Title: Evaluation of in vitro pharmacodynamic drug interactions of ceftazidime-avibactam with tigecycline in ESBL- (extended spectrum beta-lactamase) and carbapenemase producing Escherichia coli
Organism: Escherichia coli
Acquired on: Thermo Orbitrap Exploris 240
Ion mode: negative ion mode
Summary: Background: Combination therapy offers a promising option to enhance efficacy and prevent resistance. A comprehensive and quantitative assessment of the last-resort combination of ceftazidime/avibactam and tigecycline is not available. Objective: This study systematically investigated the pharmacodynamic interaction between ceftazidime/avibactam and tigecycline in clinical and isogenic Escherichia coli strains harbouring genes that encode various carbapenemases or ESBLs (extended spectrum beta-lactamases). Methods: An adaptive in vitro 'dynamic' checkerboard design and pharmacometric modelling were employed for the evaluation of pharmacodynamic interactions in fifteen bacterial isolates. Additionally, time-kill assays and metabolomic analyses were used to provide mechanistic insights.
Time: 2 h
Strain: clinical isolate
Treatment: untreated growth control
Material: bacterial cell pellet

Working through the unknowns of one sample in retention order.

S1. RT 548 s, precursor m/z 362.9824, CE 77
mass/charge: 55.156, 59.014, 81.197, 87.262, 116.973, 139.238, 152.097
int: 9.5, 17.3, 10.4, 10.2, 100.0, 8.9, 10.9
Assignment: Reads as salt cluster ion (C8H12O8ClNa4-). A better scan would help confirm this.

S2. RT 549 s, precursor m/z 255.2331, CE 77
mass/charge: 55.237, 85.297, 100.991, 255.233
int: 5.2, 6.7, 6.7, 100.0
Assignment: Composition C16H31O2-; not identified further. A better scan would help confirm this.

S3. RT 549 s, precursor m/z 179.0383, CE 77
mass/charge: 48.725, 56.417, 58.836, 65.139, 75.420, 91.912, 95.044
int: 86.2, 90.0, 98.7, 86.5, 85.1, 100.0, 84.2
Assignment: Composition C6H11O4S-; not identified further. A better scan would help confirm this. Some main peaks are unassigned, so the spectrum may be mixed.

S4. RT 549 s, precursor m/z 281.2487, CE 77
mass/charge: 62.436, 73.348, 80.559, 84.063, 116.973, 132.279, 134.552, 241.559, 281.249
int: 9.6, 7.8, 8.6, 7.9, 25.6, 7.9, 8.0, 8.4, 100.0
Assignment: Composition C18H33O2-; not identified further. A better scan would help confirm this.

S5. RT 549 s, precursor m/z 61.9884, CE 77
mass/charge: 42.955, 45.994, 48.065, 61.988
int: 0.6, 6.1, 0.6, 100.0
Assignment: Composition NO3-; not identified further. Possibly formed in the source.

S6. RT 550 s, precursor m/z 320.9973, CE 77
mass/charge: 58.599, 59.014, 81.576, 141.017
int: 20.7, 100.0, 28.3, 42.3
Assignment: Reads as salt cluster ion (C8H12O8Na2K-).

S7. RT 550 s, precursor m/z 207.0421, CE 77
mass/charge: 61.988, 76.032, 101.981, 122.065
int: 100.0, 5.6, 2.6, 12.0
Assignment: Ranked ion formulas (unconfirmed): C9H7N2O4-, score 0.24.

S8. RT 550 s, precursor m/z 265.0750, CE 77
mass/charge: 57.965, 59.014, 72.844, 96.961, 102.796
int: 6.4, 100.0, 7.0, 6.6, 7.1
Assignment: Best ion formula, uncertain: C10H17O6S-.
Peak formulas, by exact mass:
- 59.014 C2H3O2-
- 96.961 HO4S- loss of C10H16O2
